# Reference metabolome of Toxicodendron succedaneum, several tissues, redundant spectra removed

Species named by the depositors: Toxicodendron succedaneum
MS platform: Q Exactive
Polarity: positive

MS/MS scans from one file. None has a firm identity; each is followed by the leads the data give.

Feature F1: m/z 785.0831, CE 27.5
strong (>30%): 81.034 [C5H5O+] 203.034 [C11H7O4+] 231.029 [C12H7O5+] 259.024 [C13H7O6+] 277.034 [C13H9O7+] 303.013
medium (5-30%): 69.034 [C4H5O+] 109.029 [C6H5O2+] 127.039 [C6H7O3+] 147.044 [C9H7O2+] 153.018 [C7H5O4+] 175.039 [C10H7O3+] 191.034 [C10H7O4+] 193.013 [C9H5O5+] 201.018 219.029 [C11H7O5+] 221.008 221.044 [C11H9O5+] 229.013 247.024 [C12H7O6+] 249.040 [C12H9O6+] 257.008 275.019 [C13H7O7+] 276.027 285.003 321.024 [C14H9O9+] 339.034 [C14H11O10+] 785.083 [C34H25O22+ (precursor)]
ID: C34H25O22+; most likely C34H24O22 as [M+H]+. No structure assigned. Confidence 0.77.

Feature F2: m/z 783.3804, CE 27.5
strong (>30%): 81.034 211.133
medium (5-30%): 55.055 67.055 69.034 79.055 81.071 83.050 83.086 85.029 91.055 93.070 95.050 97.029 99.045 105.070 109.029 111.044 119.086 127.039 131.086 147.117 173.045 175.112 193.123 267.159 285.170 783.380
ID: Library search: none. No formula scored well. Fragments with one fitting formula: 173.045 C7H9O5+, 147.117 C11H15+, 131.086 C10H11+, 127.039 C6H7O3+, 119.086 C9H11+, 111.044 C6H7O2+, 109.029 C6H5O2+, 105.070 C8H9+, 99.045 C5H7O2+, 97.029 C5H5O2+, 95.050 C6H7O+, 93.070 C7H9+, 91.055 C7H7+.

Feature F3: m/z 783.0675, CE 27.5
strong (>30%): 81.034 [C5H5O+] 259.024 [C13H7O6+] 277.034 [C13H9O7+] 303.014 337.019 [C14H9O10+]
medium (5-30%): 69.034 [C4H5O+] 109.029 [C6H5O2+] 127.039 [C6H7O3+] 163.039 [C9H7O3+] 189.018 191.034 [C10H7O4+] 201.018 207.029 [C10H7O5+] 217.013 219.029 [C11H7O5+] 229.013 231.029 [C12H7O5+] 235.024 [C11H7O6+] 245.008 247.024 [C12H7O6+] 257.008 273.003 275.019 [C13H7O7+] 276.026 285.004 319.009 463.051 [C20H15O13+] 783.068 [C34H23O22+ (precursor)]
ID: C34H23O22+; most likely C34H22O22 as [M+H]+. No structure assigned. Class: Tannins. Confidence 0.82.

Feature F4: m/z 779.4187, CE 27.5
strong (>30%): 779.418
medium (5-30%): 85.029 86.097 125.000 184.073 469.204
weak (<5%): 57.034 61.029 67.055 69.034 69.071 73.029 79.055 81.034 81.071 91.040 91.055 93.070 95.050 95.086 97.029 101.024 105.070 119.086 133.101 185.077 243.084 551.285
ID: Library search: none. No formula scored well. Fragments with one fitting formula: 133.101 C10H13+, 119.086 C9H11+, 105.070 C8H9+, 101.024 C4H5O3+, 97.029 C5H5O2+, 95.086 C7H11+, 95.050 C6H7O+, 93.070 C7H9+, 91.055 C7H7+, 86.097 C5H12N+, 85.029 C4H5O2+.

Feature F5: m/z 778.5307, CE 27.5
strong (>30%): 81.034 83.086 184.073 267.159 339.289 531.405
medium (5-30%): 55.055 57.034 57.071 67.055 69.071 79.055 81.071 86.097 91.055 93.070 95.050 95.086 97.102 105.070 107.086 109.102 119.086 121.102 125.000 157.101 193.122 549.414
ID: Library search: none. No formula scored well. Fragments with one fitting formula: 157.101 C12H13+, 121.102 C9H13+, 119.086 C9H11+, 109.102 C8H13+, 107.086 C8H11+, 105.070 C8H9+, 97.102 C7H13+, 95.086 C7H11+, 95.050 C6H7O+, 93.070 C7H9+, 91.055 C7H7+, 86.097 C5H12N+, 83.086 C6H11+, 81.071 C6H9+, 81.034 C5H5O+.

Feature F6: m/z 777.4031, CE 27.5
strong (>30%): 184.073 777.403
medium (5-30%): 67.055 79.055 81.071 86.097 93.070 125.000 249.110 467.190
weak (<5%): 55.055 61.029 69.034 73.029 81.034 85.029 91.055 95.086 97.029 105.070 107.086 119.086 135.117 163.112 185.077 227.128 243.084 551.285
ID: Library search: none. No formula scored well. Fragments with one fitting formula: 163.112 C11H15O+, 135.117 C10H15+, 119.086 C9H11+, 107.086 C8H11+, 105.070 C8H9+, 97.029 C5H5O2+, 95.086 C7H11+, 93.070 C7H9+, 91.055 C7H7+, 86.097 C5H12N+, 81.034 C5H5O+.

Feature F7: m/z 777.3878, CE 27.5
strong (>30%): 673.342
medium (5-30%): 67.055 [C5H7+] 109.102 [C8H13+] 283.152 [C13H24NaO5+] 413.179 [C18H30NaO9+] 501.231 [C22H38NaO11+] 777.389 [C35H62NaO17+ (precursor)]
weak (<5%): 61.029 [C2H5O2+] 85.029 [C4H5O2+] 674.347
ID: Best ion formula, uncertain: C35H62NaO17+. Confidence 0.59.

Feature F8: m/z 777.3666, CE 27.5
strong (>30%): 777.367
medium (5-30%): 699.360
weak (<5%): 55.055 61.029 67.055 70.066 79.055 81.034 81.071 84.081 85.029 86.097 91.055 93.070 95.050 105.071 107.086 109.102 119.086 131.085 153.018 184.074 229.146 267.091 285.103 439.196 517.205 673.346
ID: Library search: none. No formula scored well. Fragments with one fitting formula: 131.085 C10H11+, 107.086 C8H11+, 93.070 C7H9+, 86.097 C5H12N+, 84.081 C5H10N+, 81.034 C5H5O+, 79.055 C6H7+.

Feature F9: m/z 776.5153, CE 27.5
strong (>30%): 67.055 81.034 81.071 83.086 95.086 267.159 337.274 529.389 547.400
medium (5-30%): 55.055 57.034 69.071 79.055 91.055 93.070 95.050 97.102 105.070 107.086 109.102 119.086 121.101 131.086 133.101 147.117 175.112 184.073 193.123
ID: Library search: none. No formula scored well. Fragments with one fitting formula: 147.117 C11H15+, 133.101 C10H13+, 131.086 C10H11+, 121.101 C9H13+, 119.086 C9H11+, 109.102 C8H13+, 107.086 C8H11+, 105.070 C8H9+, 97.102 C7H13+, 95.086 C7H11+, 95.050 C6H7O+, 93.070 C7H9+, 91.055 C7H7+.

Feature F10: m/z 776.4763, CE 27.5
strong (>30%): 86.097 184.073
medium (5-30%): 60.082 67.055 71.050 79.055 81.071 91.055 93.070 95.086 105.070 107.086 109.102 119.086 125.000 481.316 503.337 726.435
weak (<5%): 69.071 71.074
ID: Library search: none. No formula scored well. Fragments with one fitting formula: 119.086 C9H11+, 109.102 C8H13+, 107.086 C8H11+, 105.070 C8H9+, 95.086 C7H11+, 93.070 C7H9+, 91.055 C7H7+, 86.097 C5H12N+.

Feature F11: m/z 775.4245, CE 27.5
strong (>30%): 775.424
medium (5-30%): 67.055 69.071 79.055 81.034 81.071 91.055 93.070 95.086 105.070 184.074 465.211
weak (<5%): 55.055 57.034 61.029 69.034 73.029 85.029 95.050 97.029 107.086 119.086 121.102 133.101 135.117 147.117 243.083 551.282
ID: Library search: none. No formula scored well. Fragments with one fitting formula: 147.117 C11H15+, 135.117 C10H15+, 133.101 C10H13+, 121.102 C9H13+, 119.086 C9H11+, 107.086 C8H11+, 105.070 C8H9+, 97.029 C5H5O2+, 95.086 C7H11+, 95.050 C6H7O+, 93.070 C7H9+, 91.055 C7H7+.

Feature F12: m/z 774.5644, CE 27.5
strong (>30%): 86.097 [C5H12N+] 184.073 [C5H15NO4P+]
medium (5-30%): 60.082 [C3H10N+] 125.000 [C2H6O4P+]
weak (<5%): 756.554 [C42H79NO8P+ loss of H2O]
ID: C42H81NO9P+; most likely C42H80NO9P as [M+H]+. No structure assigned. Class: Glycerophospholipids. Confidence 0.88.

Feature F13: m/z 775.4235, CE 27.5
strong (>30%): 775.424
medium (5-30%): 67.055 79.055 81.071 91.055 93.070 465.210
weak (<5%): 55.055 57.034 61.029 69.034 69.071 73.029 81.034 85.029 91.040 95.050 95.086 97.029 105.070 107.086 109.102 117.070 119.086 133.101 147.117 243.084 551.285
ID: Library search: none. No formula scored well. Fragments with one fitting formula: 147.117 C11H15+, 133.101 C10H13+, 119.086 C9H11+, 117.070 C9H9+, 109.102 C8H13+, 107.086 C8H11+, 105.070 C8H9+, 97.029 C5H5O2+, 95.086 C7H11+, 95.050 C6H7O+, 93.070 C7H9+, 91.055 C7H7+, 91.040 C3H7O3+, 85.029 C4H5O2+.

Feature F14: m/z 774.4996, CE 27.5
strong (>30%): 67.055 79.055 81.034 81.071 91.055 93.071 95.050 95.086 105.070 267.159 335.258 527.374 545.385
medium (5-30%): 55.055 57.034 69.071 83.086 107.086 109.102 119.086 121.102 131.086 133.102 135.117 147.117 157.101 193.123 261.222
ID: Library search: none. No formula scored well. Fragments with one fitting formula: 157.101 C12H13+, 147.117 C11H15+, 135.117 C10H15+, 133.102 C10H13+, 131.086 C10H11+, 121.102 C9H13+, 119.086 C9H11+, 109.102 C8H13+, 107.086 C8H11+, 105.070 C8H9+, 95.086 C7H11+, 91.055 C7H7+.

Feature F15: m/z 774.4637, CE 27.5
strong (>30%): 55.055 [C4H7+] 67.055 [C5H7+] 69.071 [C5H9+] 79.055 [C6H7+] 81.071 [C6H9+] 91.055 [C7H7+] 93.070 [C7H9+] 95.086 [C7H11+] 105.070 [C8H9+] 107.086 [C8H11+] 269.175 [C15H25O4+]
medium (5-30%): 57.034 [C3H5O+] 81.034 [C5H5O+] 83.086 [C6H11+] 95.050 [C6H7O+] 97.065 [C6H9O+] 109.102 [C8H13+] 117.070 [C9H9+] 119.086 [C9H11+] 121.102 [C9H13+] 131.086 [C10H11+] 133.101 [C10H13+] 135.117 [C10H15+] 149.133 [C11H17+] 195.138 [C12H19O2+] 349.238 [C21H33O4+] 423.274 [C24H39O6+] 543.369
ID: C39H68NO14+; most likely C39H64O14 as [M+NH4]+. No structure assigned. Confidence 0.78.

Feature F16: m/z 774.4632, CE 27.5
strong (>30%): 67.055 [C5H7+] 79.055 [C6H7+] 81.071 [C6H9+] 91.055 [C7H7+] 93.070 [C7H9+] 95.086 [C7H11+] 105.070 [C8H9+] 107.086 [C8H11+] 109.102 [C8H13+] 133.101 [C10H13+] 253.144 [C14H21O4+] 269.175 [C15H25O4+]
medium (5-30%): 55.055 [C4H7+] 57.034 [C3H5O+] 69.071 [C5H9+] 71.050 [C4H7O+] 81.034 [C5H5O+] 83.050 [C5H7O+] 83.086 [C6H11+] 95.050 [C6H7O+] 119.086 [C9H11+] 121.101 [C9H13+] 131.085 [C10H11+] 135.117 [C10H15+] 151.112 [C10H15O+] 184.073 [C9H12O4+•] 519.332 [C30H47O7+] 577.374 [C33H53O8+ loss of C6H15NO6]
ID: Best ion formula, uncertain: C39H68NO14+. Confidence 0.63.

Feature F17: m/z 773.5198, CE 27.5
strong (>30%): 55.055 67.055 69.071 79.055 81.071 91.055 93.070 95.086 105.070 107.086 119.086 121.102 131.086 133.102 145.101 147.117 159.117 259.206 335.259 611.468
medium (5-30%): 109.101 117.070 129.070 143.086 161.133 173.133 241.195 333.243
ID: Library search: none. No formula scored well. Losses from the precursor: C6H10O5 to 611.468. Fragments with one fitting formula: 173.133 C13H17+, 161.133 C12H17+, 159.117 C12H15+, 147.117 C11H15+, 145.101 C11H13+, 143.086 C11H11+, 133.102 C10H13+, 131.086 C10H11+, 129.070 C10H9+, 121.102 C9H13+, 119.086 C9H11+, 117.070 C9H9+, 109.101 C8H13+, 107.086 C8H11+, 105.070 C8H9+, 95.086 C7H11+, 93.070 C7H9+, 91.055 C7H7+.

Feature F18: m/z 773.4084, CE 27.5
strong (>30%): 773.408 [C40H62NaO13+ (precursor)]
medium (5-30%): 67.055 [C5H7+] 79.055 [C6H7+] 81.071 [C6H9+] 91.055 [C7H7+] 93.071 [C7H9+] 95.086 [C7H11+] 97.029 [C5H5O2+] 105.070 [C8H9+] 119.086 [C9H11+] 465.210 [C22H34NaO9+] 755.399 [C40H60NaO12+ loss of H2O]
weak (<5%): 55.055 [C4H7+] 57.035 [C3H5O+] 61.029 [C2H5O2+] 69.034 [C4H5O+] 69.071 [C5H9+] 73.029 [C3H5O2+] 81.034 [C5H5O+] 85.029 [C4H5O2+] 95.050 [C6H7O+] 107.086 [C8H11+] 109.102 [C8H13+] 117.070 [C9H9+] 133.101 [C10H13+] 243.084 [C9H16NaO6+] 549.265 675.336 [C34H52NaO12+ loss of C6H10O]
ID: Best ion formula, uncertain: C40H62NaO13+. Confidence 0.57.
Structure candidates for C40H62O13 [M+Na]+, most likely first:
  C=C1CC2CCC(O)C=CC(O)C3OC4CCC(CC(=O)CC5C(CC6OC(CCC1O2)CC(C)C6=C)OC(CC(O)CO)C5OC)OC4C(O)C3O: 0.18
  C=C1CC2CCC(=O)CC3OC4C(O)CC(CCC(O)CC(=O)CC5C(CC6OC(CCC1O2)CC(C)C6=C)OC(CC(O)CO)C5OC)OC4C3O: 0.06
  not listed: 0.76

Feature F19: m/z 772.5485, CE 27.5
strong (>30%): 86.097 [C5H12N+] 184.073 [C5H15NO4P+]
medium (5-30%): 60.082 [C3H10N+] 125.000 [C2H6O4P+]
weak (<5%): 98.985 [H4O4P+]
ID: Likely the lipid PC 34:3;O (C42H78NO9P, [M+H]+). Confidence 0.87.
